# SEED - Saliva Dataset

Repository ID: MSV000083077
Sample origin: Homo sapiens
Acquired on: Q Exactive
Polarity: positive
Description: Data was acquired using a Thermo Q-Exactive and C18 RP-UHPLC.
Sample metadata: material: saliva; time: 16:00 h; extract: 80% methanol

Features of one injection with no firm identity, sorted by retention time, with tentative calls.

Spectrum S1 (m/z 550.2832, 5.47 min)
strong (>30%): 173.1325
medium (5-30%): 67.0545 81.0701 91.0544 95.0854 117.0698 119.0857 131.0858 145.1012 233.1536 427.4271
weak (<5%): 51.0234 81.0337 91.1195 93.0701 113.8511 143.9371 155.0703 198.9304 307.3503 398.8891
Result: Ion C25H44NO12+, likely [M+NH4]+ of C25H40O12; structure open. (p = 0.76).
Annotated peaks: 233.1536 C15H21O2+; 173.1325 C13H17+; 155.0703 C8H11O3+; 145.1012 C11H13+; 131.0858 C10H11+; 119.0857 C9H11+; 117.0698 C9H9+; 95.0854 C7H11+; 93.0701 C7H9+; 91.0544 C7H7+; 81.0701 C6H9+; 81.0337 C5H5O+; 67.0545 C5H7+

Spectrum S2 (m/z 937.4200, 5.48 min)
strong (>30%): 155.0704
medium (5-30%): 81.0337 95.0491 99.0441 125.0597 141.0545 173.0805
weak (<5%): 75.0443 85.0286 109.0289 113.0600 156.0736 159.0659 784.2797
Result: By mass alone: 155.0704 C8H11O3+, 141.0545 C7H9O3+, 125.0597 C7H9O2+, 99.0441 C5H7O2+, 95.0491 C6H7O+, 81.0337 C5H5O+.

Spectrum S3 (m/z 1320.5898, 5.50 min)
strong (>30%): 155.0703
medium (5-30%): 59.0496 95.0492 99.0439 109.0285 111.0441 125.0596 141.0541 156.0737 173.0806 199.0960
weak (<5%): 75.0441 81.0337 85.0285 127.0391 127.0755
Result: By mass alone: 155.0703 C8H11O3+, 125.0596 C7H9O2+, 111.0441 C6H7O2+, 109.0285 C6H5O2+, 99.0439 C5H7O2+, 95.0492 C6H7O+, 59.0496 C3H7O+.

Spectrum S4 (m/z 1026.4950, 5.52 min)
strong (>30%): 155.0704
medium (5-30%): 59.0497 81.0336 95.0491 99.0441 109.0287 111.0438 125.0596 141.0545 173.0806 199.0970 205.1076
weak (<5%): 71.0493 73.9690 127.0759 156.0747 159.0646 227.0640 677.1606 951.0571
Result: By mass alone: 155.0704 C8H11O3+, 141.0545 C7H9O3+, 125.0596 C7H9O2+, 111.0438 C6H7O2+, 109.0287 C6H5O2+, 99.0441 C5H7O2+, 95.0491 C6H7O+, 81.0336 C5H5O+, 59.0497 C3H7O+.

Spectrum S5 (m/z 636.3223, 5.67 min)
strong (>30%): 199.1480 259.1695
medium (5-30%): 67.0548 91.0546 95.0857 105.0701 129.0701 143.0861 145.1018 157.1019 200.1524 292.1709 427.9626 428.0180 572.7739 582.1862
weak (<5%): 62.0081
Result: By mass alone: 157.1019 C12H13+, 145.1018 C11H13+, 143.0861 C11H11+, 129.0701 C10H9+, 105.0701 C8H9+, 95.0857 C7H11+, 91.0546 C7H7+, 67.0548 C5H7+.

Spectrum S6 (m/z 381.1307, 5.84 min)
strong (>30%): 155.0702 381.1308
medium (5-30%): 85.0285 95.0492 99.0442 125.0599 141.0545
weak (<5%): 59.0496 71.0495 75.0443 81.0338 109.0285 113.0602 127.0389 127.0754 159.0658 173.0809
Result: Ion formula probably C20H22NaO6+. Another ion of the same compound would help confirm this. (p = 0.66).
Annotated peaks: 381.1308 C20H22NaO6+ precursor; 173.0809 C8H13O4+; 155.0702 C8H11O3+; 141.0545 C7H9O3+; 127.0754 C7H11O2+; 127.0389 C6H7O3+; 125.0599 C7H9O2+; 109.0285 C6H5O2+; 99.0442 C5H7O2+; 95.0492 C6H7O+; 85.0285 C4H5O2+; 81.0338 C5H5O+; 75.0443 C3H7O2+; 71.0495 C4H7O+

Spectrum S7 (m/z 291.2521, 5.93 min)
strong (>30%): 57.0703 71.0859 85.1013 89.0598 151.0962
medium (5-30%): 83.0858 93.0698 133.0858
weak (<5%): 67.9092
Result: Likely 2-[2-(2-decoxyethoxy)ethoxy]ethanol, CCCCCCCCCCOCCOCCOCCO or a close isomer (C16H34O4, [M+H]+). Class: Organooxygen compounds. (p = 0.72).
Annotated peaks: 151.0962 C6H15O4+; 93.0698 C7H9+; 85.1013 C6H13+; 83.0858 C6H11+; 71.0859 C5H11+; 57.0703 C4H9+
Candidates for C16H34O4 [M+H]+, with the chance of each: 2-[2-(2-decoxyethoxy)ethoxy]ethanol, CCCCCCCCCCOCCOCCOCCO (0.72); none of these (0.28)

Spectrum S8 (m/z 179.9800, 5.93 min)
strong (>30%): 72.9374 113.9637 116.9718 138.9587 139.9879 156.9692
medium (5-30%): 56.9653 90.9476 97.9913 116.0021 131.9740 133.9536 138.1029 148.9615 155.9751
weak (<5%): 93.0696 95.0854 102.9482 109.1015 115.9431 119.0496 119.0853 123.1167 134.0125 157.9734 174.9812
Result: Reads as inorganic or metal-containing ion. (p = 0.80)

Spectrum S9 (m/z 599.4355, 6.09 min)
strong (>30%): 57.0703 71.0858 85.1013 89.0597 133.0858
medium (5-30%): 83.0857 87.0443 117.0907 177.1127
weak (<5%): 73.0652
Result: [M+H]+ of C30H62O11; a weak lead is CCCCCCCCCCOCCOCCOCCOCCOCCOCCOCCOCCOCCOCCO or something close to it. Class: Organooxygen compounds. (p = 0.61).
Annotated peaks: 177.1127 C8H17O4+; 133.0858 C6H13O3+; 117.0907 C6H13O2+; 89.0597 C4H9O2+; 87.0443 C4H7O2+; 85.1013 C6H13+; 83.0857 C6H11+; 73.0652 C4H9O+; 71.0858 C5H11+; 57.0703 C4H9+
Candidates for C30H62O11 [M+H]+, with the chance of each: CCCCCCCCCCOCCOCCOCCOCCOCCOCCOCCOCCOCCOCCO (0.61); CCCCCCC(CCC)OCCOCCOCCOCCOCCOCCOCCOCCOCCOCCO (0.03); none of these (0.36)

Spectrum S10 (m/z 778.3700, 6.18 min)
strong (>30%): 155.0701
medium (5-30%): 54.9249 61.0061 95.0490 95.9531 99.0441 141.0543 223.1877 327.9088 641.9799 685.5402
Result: Ion formula probably C32H60NO20+. Another ion of the same compound would help confirm this. (p = 0.69).
Annotated peaks: 155.0701 C8H11O3+; 141.0543 C7H9O3+; 99.0441 C5H7O2+; 95.0490 C6H7O+

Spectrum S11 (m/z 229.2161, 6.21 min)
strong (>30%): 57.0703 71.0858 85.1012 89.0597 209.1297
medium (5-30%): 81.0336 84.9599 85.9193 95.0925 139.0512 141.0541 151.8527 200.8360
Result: Ion C14H29O2+, likely [M+H]+ of C14H28O2; structure open. (p = 0.85).
Annotated peaks: 85.1012 C6H13+; 71.0858 C5H11+; 57.0703 C4H9+

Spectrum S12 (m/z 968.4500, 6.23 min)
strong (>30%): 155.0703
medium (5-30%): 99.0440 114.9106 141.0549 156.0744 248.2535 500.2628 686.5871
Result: By mass alone: 155.0703 C8H11O3+, 141.0549 C7H9O3+, 99.0440 C5H7O2+.

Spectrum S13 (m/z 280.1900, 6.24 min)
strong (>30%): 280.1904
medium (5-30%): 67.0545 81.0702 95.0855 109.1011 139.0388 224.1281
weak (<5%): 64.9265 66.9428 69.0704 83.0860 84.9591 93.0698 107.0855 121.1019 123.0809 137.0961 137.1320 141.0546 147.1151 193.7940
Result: Ion formula probably C16H26NO3+. This scan alone may not settle the call. (p = 0.72).
Annotated peaks: 280.1904 C16H26NO3+ precursor; 224.1281 C12H18NO3+ (loss of C4H8); 141.0546 C7H9O3+; 139.0388 C7H7O3+; 137.1320 C10H17+; 137.0961 C9H13O+; 123.0809 C8H11O+; 121.1019 C9H13+; 109.1011 C8H13+; 107.0855 C8H11+; 95.0855 C7H11+; 93.0698 C7H9+; 83.0860 C6H11+; 81.0702 C6H9+; 69.0704 C5H9+; 67.0545 C5H7+

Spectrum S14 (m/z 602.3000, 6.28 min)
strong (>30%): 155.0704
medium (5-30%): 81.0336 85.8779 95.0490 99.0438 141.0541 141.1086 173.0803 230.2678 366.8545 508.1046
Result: Ion C25H48NO15+, likely [M+NH4]+ of C25H44O15; structure open. (p = 0.85).
Annotated peaks: 173.0803 C8H13O4+; 155.0704 C8H11O3+; 141.0541 C7H9O3+; 99.0438 C5H7O2+; 95.0490 C6H7O+; 81.0336 C5H5O+

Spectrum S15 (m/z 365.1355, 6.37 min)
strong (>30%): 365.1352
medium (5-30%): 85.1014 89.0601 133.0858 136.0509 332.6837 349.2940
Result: Ion formula C20H22NaO5+; adduct and structure open. Another ion of the same compound would help confirm this.

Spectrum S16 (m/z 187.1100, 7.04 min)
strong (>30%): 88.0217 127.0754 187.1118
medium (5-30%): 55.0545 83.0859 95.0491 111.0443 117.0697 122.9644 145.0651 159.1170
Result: By mass alone: 159.1170 C12H15+, 117.0697 C9H9+, 95.0491 C6H7O+, 83.0859 C6H11+, 55.0545 C4H7+.
